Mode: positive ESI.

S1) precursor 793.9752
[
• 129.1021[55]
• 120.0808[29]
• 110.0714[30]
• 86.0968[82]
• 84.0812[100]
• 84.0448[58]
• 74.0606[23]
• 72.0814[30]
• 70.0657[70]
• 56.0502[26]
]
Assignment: Fragments with one fitting formula: 120.0808 C8H10N+, 110.0714 C5H8N3+, 86.0968 C5H12N+, 84.0812 C5H10N+, 84.0448 C4H6NO+, 74.0606 C3H8NO+, 72.0814 C4H10N+, 70.0657 C4H8N+, 56.0502 C3H6N+. Commonly read as 120.0808 (phenylalanine immonium), 110.0714 (histidine immonium), 86.0968 (leucine or isoleucine immonium), though other structures fit. Retention 6.2 min.

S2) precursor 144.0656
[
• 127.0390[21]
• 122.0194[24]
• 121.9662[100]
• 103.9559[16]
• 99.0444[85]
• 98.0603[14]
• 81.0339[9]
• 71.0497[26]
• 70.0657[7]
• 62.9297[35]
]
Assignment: Composition C6H10NO3+; not identified further. Retention 6.5 min.

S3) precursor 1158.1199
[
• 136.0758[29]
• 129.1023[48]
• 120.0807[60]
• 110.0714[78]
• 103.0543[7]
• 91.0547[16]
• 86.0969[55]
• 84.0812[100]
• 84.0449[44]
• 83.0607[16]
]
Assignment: Fragments with one fitting formula: 120.0807 C8H10N+, 110.0714 C5H8N3+, 103.0543 C8H7+, 91.0547 C7H7+, 86.0969 C5H12N+, 84.0812 C5H10N+, 84.0449 C4H6NO+, 83.0607 C4H7N2+. Commonly read as 120.0807 (phenylalanine immonium), 110.0714 (histidine immonium), 91.0547 (benzyl or tropylium), though other structures fit. Retention 6.2 min.

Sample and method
Organism or sample type: Mus musculus
MS platform: Q Exactive Plus
Study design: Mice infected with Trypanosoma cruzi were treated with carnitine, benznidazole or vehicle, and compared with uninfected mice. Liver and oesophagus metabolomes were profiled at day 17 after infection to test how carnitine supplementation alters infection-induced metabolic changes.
Sample: material: oesophagus; treatment: uninfected, no treatment; time: 17 days after infection; health: healthy; strain: C3H/HeJ; method: C8 column, positive mode, Q Exactive Plus
Dataset: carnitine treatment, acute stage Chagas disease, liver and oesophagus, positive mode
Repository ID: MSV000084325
